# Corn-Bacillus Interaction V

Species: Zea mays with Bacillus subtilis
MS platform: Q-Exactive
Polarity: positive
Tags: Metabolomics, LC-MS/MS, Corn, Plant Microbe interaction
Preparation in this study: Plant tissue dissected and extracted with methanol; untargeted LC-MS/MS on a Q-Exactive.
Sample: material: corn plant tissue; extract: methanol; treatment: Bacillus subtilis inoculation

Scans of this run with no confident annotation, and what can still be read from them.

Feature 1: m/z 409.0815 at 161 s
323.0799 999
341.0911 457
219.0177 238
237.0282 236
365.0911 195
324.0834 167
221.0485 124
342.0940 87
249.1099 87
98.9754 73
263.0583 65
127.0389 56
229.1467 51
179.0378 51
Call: Losses from the precursor: CO2 to 365.0911, C3H2O3 to 323.0799. Candidate ion formulas, none certain: C16H17N4O7S+ (score 0.31, explains 83%). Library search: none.

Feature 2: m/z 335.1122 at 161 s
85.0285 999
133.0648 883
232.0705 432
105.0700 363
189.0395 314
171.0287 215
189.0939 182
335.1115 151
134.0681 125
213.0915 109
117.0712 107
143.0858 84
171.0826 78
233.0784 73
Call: Fragments with one fitting formula: 143.0858 C11H11+, 105.0700 C8H9+, 85.0285 C4H5O2+. No confident formula. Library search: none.

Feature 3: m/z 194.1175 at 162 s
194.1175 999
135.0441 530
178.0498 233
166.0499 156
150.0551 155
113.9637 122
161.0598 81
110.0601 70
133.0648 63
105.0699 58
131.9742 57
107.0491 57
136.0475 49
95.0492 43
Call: Likely formula C11H15NO2 ([M+H]+, ion C11H16NO2+).
Peaks: 194.1175 C11H16NO2+ precursor | 150.0551 C8H8NO2+ | 135.0441 C8H7O2+ | 133.0648 C9H9O+ | 110.0601 C6H8NO+ | 107.0491 C7H7O+ | 105.0699 C8H9+ | 95.0492 C6H7O+

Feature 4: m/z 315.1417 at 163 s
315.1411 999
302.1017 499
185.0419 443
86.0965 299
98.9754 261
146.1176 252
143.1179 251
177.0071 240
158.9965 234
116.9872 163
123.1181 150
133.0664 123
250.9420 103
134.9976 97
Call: Fragments with one fitting formula: 146.1176 C7H16NO2+, 143.1179 C7H15N2O+, 86.0965 C5H12N+. Often a marker: 86.0965 (leucine or isoleucine immonium); isomers are possible. No confident formula. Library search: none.

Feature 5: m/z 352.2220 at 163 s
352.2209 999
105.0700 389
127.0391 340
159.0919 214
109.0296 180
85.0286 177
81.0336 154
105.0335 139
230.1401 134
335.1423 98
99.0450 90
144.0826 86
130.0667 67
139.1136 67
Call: Ion formula probably C16H31N3NaO4+. Another ion of the same compound would help confirm this.
Peaks: 352.2209 C16H31N3NaO4+ precursor | 159.0919 C10H11N2+ | 127.0391 C6H7O3+ | 105.0700 C8H9+ | 105.0335 C7H5O+ | 99.0450 C5H7O2+ | 85.0286 C4H5O2+ | 81.0336 C5H5O+

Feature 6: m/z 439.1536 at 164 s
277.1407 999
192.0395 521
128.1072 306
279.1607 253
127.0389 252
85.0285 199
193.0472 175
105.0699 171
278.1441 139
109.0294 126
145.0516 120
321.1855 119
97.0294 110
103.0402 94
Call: Fragments with one fitting formula: 128.1072 C7H14NO+, 127.0389 C6H7O3+, 105.0699 C8H9+, 85.0285 C4H5O2+. No confident formula. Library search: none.

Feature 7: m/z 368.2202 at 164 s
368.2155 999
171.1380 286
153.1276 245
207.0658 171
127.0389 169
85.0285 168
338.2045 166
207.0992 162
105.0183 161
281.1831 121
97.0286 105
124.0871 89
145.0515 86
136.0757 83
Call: Fragments with one fitting formula: 153.1276 C10H17O+, 136.0757 C8H10NO+, 105.0183 C3H5O4+, 97.0286 C5H5O2+, 85.0285 C4H5O2+. Often a marker: 136.0757 (tyrosine immonium); isomers are possible. Candidate ion formulas, none certain: C16H35NO6P+ (score 0.09, explains 73%). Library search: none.

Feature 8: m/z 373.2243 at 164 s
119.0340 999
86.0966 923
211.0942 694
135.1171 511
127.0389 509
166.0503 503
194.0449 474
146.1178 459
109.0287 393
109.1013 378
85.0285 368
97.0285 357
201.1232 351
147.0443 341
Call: Fragments with one fitting formula: 146.1178 C7H16NO2+, 135.1171 C10H15+, 127.0389 C6H7O3+, 109.1013 C8H13+, 109.0287 C6H5O2+, 97.0285 C5H5O2+, 86.0966 C5H12N+, 85.0285 C4H5O2+. Often a marker: 86.0966 (leucine or isoleucine immonium); isomers are possible. No confident formula. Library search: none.
